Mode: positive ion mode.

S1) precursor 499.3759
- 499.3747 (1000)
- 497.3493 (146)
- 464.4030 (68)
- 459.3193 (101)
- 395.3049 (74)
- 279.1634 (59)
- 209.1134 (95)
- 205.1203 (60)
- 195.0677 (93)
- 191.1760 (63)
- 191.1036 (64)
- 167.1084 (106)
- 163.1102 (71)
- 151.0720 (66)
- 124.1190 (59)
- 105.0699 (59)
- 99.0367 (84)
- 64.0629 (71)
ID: Best ion formula, uncertain: C30H52NaO4+. A better scan would help confirm this. tR 567 s.

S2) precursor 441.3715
- 441.3716 (1000) = C30H49O2+ (precursor)
- 287.2365 (135) = C20H31O+
- 241.1945 (56) = C18H25+
- 235.1692 (62) = C15H23O2+
- 233.1909 (61)
- 215.1825 (56)
- 161.1325 (56) = C12H17+
- 149.1320 (67) = C11H17+
- 149.0959 (209) = C10H13O+
- 147.1152 (56)
- 135.1162 (166) = C10H15+
- 135.0804 (61) = C9H11O+
- 133.1006 (77) = C10H13+
- 123.1156 (105) = C9H15+
- 121.1012 (67) = C9H13+
- 109.0997 (69)
- 107.0846 (73) = C8H11+
- 95.0864 (51)
ID: [M+H]+ of C30H48O2; a weak lead is 11-oxo-alpha-amyrin, CC1CCC2(C)CCC3(C)C(=CC(=O)C4C5(C)CCC(O)C(C)(C)C5CCC43C)C2C1C or something close to it. Class: Prenol lipids. (p = 0.60). tR 568 s.
Structure candidates for C30H48O2 [M+H]+, most likely first: 11-oxo-alpha-amyrin, CC1CCC2(C)CCC3(C)C(=CC(=O)C4C5(C)CCC(O)C(C)(C)C5CCC43C)C2C1C, p=23%; 11-oxo-beta-amyrin, CC1(C)CCC2(C)CCC3(C)C(=CC(=O)C4C5(C)CCC(O)C(C)(C)C5CCC43C)C2C1, p=14%; other, p=63%

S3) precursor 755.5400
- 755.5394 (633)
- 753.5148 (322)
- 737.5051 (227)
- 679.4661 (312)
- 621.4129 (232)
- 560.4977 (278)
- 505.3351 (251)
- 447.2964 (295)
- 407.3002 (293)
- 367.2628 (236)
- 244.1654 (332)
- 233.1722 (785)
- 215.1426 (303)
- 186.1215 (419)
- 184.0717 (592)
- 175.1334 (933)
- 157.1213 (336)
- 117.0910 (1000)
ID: Best ion formula, uncertain: C42H77NO8P+. What was isolated is the M+1 isotope of that ion. (p = 0.52). tR 570 s.

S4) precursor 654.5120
- 652.5033 (59)
- 651.5449 (71)
- 651.4659 (104)
- 651.3807 (90)
- 586.4199 (123)
- 585.4045 (330)
- 501.3088 (60)
- 495.3772 (59)
- 485.3443 (60)
- 373.1964 (62)
- 362.3153 (66)
- 313.2954 (59)
- 312.2950 (233)
- 311.2943 (1000) = C20H39O2+
- 189.1636 (62) = C14H21+
- 167.1774 (71)
- 149.0552 (71)
- 131.0698 (66) = C6H11O3+
ID: Best ion formula, uncertain: C34H72NO10+. (p = 0.57). tR 570 s.
Structure candidates for C34H68O10 [M+NH4]+, most likely first: CCCCCCCCCCCCCCCCCC(=O)OCCOCCOCCOCCOCCOCCOCCOCCO, p=38%; other, p=62%

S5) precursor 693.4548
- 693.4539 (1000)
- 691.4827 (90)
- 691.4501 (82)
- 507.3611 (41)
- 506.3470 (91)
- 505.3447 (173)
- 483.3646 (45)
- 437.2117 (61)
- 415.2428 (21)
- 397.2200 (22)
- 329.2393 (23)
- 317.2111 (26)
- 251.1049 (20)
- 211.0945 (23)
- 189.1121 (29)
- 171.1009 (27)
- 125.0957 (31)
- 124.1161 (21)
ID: Composition C37H66NaO10+; not identified further. A better scan would help confirm this. tR 575 s.

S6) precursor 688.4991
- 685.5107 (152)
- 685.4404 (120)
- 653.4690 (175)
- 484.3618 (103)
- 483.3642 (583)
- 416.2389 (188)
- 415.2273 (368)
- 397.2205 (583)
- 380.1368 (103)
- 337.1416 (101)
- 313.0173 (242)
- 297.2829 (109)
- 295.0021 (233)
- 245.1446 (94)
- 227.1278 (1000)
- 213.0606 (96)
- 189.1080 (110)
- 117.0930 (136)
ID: Composition C37H70NO10+; not identified further. A better scan would help confirm this. tR 576 s.

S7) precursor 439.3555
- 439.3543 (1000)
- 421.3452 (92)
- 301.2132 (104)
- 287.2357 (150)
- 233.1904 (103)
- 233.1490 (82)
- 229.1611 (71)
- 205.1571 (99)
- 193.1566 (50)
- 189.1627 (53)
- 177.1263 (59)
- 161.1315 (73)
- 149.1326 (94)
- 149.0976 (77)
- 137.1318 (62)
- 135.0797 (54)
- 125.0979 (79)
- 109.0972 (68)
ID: Composition C30H47O2+; not identified further. tR 579 s.

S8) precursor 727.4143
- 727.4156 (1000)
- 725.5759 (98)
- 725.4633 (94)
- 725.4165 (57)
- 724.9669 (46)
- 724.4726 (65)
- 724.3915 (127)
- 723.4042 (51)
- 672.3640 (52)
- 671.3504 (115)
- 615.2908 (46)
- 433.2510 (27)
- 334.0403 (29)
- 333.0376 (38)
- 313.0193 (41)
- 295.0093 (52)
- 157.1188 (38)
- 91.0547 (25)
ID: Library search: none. No confident formula. Precursor loses C4H8 to 671.3504. Small ions: 91.0547 C7H7+. Possible markers: 91.0547 (benzyl or tropylium). tR 580 s.

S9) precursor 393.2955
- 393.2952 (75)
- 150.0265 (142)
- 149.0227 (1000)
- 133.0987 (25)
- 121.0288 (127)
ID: Best ion formula, uncertain: C22H42NaO4+. A better scan would help confirm this. tR 584 s.

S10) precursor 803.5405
- 801.5955 (106)
- 800.6357 (137)
- 761.4079 (92)
- 647.4718 (90)
- 612.2568 (97)
- 593.3327 (115)
- 547.1844 (109)
- 546.4164 (106)
- 490.3588 (94)
- 415.1400 (98)
- 414.2641 (367)
- 413.2657 (1000)
- 337.1045 (87)
- 317.1540 (89) = C22H21O2+
- 305.2297 (85) = C16H33O5+
- 283.2623 (235) = C18H35O2+
- 177.1107 (92)
- 147.9788 (101)
ID: Best ion formula, uncertain: C48H76NaO8+. (p = 0.81). tR 586 s.

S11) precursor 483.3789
- 483.3799 (1000)
- 481.3728 (73)
- 481.3506 (64)
- 211.1325 (148) = C12H19O3+
- 194.1242 (75)
- 193.1219 (254) = C12H17O2+
- 175.1098 (243) = C10H16NaO+
- 167.0696 (50) = C9H11O3+
- 163.1142 (50)
- 142.0799 (66)
- 133.1027 (125)
- 123.0787 (55) = C6H12NaO+
- 113.0566 (95) = C4H10NaO2+
- 101.0579 (76)
- 99.0448 (112) = C5H7O2+
- 95.0522 (72)
- 93.0718 (48)
- 85.0266 (45) = C2H6NaO2+
ID: Best ion formula, uncertain: C30H52NaO3+. A better scan would help confirm this. (p = 0.72). tR 587 s.
Structure candidates for C30H52O3 [M+Na]+, most likely first: Protopanaxadiol, CC(C)=CCCC(C)(O)C1CCC2(C)C1C(O)CC1C3(C)CCC(O)C(C)(C)C3CCC12C, p=16%; Panaxadiol, CC1(C)CCCC(C)(C2CCC3(C)C2C(O)CC2C4(C)CCC(O)C(C)(C)C4CCC23C)O1, p=5%; other, p=79%

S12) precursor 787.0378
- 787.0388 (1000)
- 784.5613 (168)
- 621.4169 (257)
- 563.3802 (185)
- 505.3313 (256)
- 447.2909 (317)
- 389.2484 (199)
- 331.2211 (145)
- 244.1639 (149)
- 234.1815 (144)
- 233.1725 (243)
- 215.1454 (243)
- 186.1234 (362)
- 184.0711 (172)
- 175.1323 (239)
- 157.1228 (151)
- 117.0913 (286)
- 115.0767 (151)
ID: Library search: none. No confident formula. Small ions: 117.0913 C6H13O2+. tR 587 s.

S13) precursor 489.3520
- 487.3539 (94)
- 235.1297 (240) = C12H20NaO3+
- 233.1877 (77) = C14H26NaO+
- 233.1139 (1000) = C12H18NaO3+
- 215.1008 (68)
- 177.1251 (74) = C10H18NaO+
- 157.0992 (85)
- 153.0877 (87) = C7H14NaO2+
- 149.1322 (82) = C11H17+
- 149.0918 (99)
- 143.1065 (118) = C8H15O2+
- 141.0869 (88)
- 135.1078 (71)
- 133.1001 (86) = C10H13+
- 123.0800 (70) = C8H11O+
- 121.1001 (117) = C9H13+
- 111.0838 (102)
- 107.0489 (94) = C7H7O+
ID: Best ion formula, uncertain: C28H50NaO5+. A better scan would help confirm this. (p = 0.73). tR 588 s.

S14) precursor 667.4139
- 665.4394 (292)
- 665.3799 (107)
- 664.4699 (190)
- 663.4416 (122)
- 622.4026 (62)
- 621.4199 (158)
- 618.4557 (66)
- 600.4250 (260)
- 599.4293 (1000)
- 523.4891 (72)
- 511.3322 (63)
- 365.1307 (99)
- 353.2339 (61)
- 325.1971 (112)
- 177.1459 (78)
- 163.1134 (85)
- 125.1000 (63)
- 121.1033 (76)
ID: Best ion formula, uncertain: C38H60NaO8+. A better scan would help confirm this. tR 591 s.

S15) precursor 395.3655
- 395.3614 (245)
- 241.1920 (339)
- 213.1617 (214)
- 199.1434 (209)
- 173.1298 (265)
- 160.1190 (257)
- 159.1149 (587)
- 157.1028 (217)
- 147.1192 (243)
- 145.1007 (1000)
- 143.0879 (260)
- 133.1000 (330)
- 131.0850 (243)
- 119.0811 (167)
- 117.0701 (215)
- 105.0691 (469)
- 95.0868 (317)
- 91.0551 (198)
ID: Best ion formula, uncertain: C29H47+. A better scan would help confirm this. tR 592 s.

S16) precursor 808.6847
- 808.6860 (211) = C45H94NO10+ (precursor)
- 806.5714 (27)
- 805.5571 (22)
- 371.3152 (21)
- 327.2857 (29)
- 297.2762 (20)
- 291.2169 (23)
- 284.2647 (190)
- 283.2613 (1000) = C18H35O2+
- 233.1710 (74)
- 175.1298 (20)
- 146.9792 (20)
- 133.0855 (50)
- 115.0761 (29)
ID: [M+NH4]+ of C45H90O10; a weak lead is CCCCCCCCCCCCCCCC(=O)OCCOCCOCCOCCOCCOCCOCCOCCOCCCCCCCCCCCCC or something close to it. A better scan would help confirm this. (p = 0.70). tR 598 s.
Structure candidates for C45H90O10 [M+NH4]+, most likely first: CCCCCCCCCCCCCCCC(=O)OCCOCCOCCOCCOCCOCCOCCOCCOCCCCCCCCCCCCC, p=70%; other, p=30%

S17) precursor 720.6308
- 718.5464 (72)
- 718.4719 (59)
- 717.5323 (171)
- 416.2686 (66)
- 407.3452 (61)
- 392.2227 (59)
- 299.2808 (70)
- 284.2637 (203)
- 284.2068 (58)
- 283.2610 (1000) = C18H35O2+
- 265.2939 (64)
- 254.0802 (60)
- 223.1316 (79) = C13H19O3+
- 199.1366 (149)
- 184.0743 (115)
- 167.1441 (59)
- 135.0881 (60)
- 87.0445 (70) = C4H7O2+
ID: Best ion formula, uncertain: C41H86NO8+. A better scan would help confirm this. (p = 0.72). tR 598 s.
Structure candidates for C41H82O8 [M+NH4]+, most likely first: CCCCCCCCCCCCCCCC(=O)OCCOCCOCCOCCOCCOCCOCCCCCCCCCCCCC, p=40%; other, p=60%

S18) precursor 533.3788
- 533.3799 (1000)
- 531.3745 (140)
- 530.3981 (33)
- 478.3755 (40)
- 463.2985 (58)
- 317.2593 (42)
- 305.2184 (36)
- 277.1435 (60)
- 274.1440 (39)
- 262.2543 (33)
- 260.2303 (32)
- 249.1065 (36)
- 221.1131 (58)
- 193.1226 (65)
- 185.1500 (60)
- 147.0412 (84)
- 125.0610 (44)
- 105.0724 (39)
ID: Best ion formula, uncertain: C30H54NaO6+. Another ion of the same compound would help confirm this. tR 599 s.

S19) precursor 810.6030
- 810.6027 (171) = C46H85NO8P+ (precursor)
- 808.6838 (1000)
- 679.4575 (78)
- 621.4141 (88)
- 563.3692 (88) = C29H56O8P+
- 505.3340 (102)
- 447.2958 (122)
- 349.2560 (83)
- 291.2155 (149) = C15H31O5+
- 284.2639 (87)
- 283.2629 (559) = C18H35O2+
- 233.1755 (265) = C15H23NO+•
- 215.1450 (157)
- 186.1236 (105)
- 175.1333 (297) = C9H19O3+
- 157.1217 (139) = C9H17O2+
- 117.0912 (199) = C6H13O2+
- 115.0771 (87)
ID: Best ion formula, uncertain: C46H85NO8P+. A better scan would help confirm this. (p = 0.74). tR 601 s.

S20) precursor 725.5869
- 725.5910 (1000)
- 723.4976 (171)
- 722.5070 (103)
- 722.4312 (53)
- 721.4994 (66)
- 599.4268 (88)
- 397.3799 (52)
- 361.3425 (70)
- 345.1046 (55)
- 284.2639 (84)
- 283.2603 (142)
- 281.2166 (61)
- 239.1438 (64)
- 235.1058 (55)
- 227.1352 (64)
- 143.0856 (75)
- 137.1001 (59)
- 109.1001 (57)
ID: Best ion formula, uncertain: C41H82NaO8+. Another ion of the same compound would help confirm this. tR 601 s.

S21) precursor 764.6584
- 764.6585 (111) = C43H90NO9+ (precursor)
- 761.5342 (26)
- 291.2260 (28)
- 284.2647 (222)
- 283.2622 (1000) = C18H35O2+
- 233.1752 (30)
- 133.0874 (35)
ID: Best ion formula, uncertain: C43H90NO9+. (p = 0.66). tR 602 s.
Structure candidates for C43H86O9 [M+NH4]+, most likely first: CCCCCCCCCCCCCCCC(=O)OCCOCCOCCOCCOCCOCCOCCOCCCCCCCCCCCCC, p=48%; other, p=52%

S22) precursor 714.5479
- 712.5591 (107)
- 712.5337 (90)
- 711.5715 (120)
- 711.5016 (116)
- 534.4814 (105)
- 516.4796 (210)
- 511.4001 (113) = C30H55O6+
- 504.4774 (82) = C33H62NO2+
- 415.2318 (125) = C21H35O8+
- 397.2184 (78)
- 280.2660 (101)
- 272.2575 (83) = C16H34NO2+
- 263.2492 (158)
- 262.2513 (1000) = C18H32N+
- 247.2452 (73)
- 227.1330 (94)
- 189.1128 (85)
- 135.1187 (79)
ID: Likely the lipid HexCer 34:2;O3 (C40H75NO9, [M+H]+). (p = 0.76). tR 606 s.

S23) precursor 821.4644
- 821.4645 (1000) = C42H70NaO14+ (precursor)
- 819.6154 (51)
- 818.5713 (32)
- 818.0686 (44)
- 817.5648 (72)
- 541.2361 (46)
- 412.1035 (36)
- 411.0986 (91)
- 410.0798 (39)
- 356.0330 (75)
- 355.0280 (388)
- 353.0087 (55)
- 321.2362 (62)
- 309.2768 (34)
- 279.0100 (34) = C10H8NaO8+
- 275.2030 (32)
- 271.2257 (33) = C16H31O3+
- 263.0147 (40) = C10H8NaO7+
ID: Best ion formula, uncertain: C42H70NaO14+. A better scan would help confirm this. (p = 0.76). tR 608 s.

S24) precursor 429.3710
- 429.3697 (1000) = C29H49O2+ (precursor)
- 412.3624 (226)
- 411.3598 (660) = C29H47O+
- 393.3495 (316) = C29H45+
- 175.1126 (467)
- 159.1168 (357) = C12H15+
- 157.1001 (331) = C12H13+
- 147.1153 (271)
- 145.1013 (302) = C11H13+
- 143.0836 (186)
- 135.1171 (323) = C10H15+
- 133.1014 (200) = C10H13+
- 123.1168 (222) = C9H15+
- 119.0874 (240)
- 109.1009 (224) = C8H13+
- 107.0856 (273) = C8H11+
- 95.0849 (400) = C7H11+
- 81.0699 (194) = C6H9+
ID: C29H49O2+; most likely C29H48O2 as [M+H]+. No structure assigned. Class: Steroids and steroid derivatives. (p = 0.86). tR 609 s.
Structure candidates for C29H48O2 [M+H]+, most likely first: CCC(CCC(C)C1CCC2C3C(=O)C=C4CC(O)CCC4(C)C3CCC12C)C(C)C, p=24%; 6alpha-hydroxystigmast-4-en-3-one, CCC(CCC(C)C1CCC2C3CC(O)C4=CC(=O)CCC4(C)C3CCC12C)C(C)C, p=10%; CCC(CCC(C)C1CCC2C3C(C=O)=C4CC(O)CCC4(C)C3CCC12C)C(C)C, p=5%; other, p=61%

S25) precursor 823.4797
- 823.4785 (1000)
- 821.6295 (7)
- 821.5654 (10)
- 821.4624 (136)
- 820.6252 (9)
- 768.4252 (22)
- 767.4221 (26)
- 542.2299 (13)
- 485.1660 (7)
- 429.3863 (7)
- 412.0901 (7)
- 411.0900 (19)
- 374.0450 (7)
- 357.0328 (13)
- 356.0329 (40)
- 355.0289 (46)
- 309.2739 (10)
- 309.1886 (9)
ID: Best ion formula, uncertain: C42H72NaO14+. A better scan would help confirm this. tR 609 s.

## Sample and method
Sample origin: Homo sapiens
Acquired on: maXis
Study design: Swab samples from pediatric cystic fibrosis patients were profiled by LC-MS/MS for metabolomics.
Clinical group: pediatric cystic fibrosis
Method: maXis LC-MS/MS
Project: Pediatric CF samples
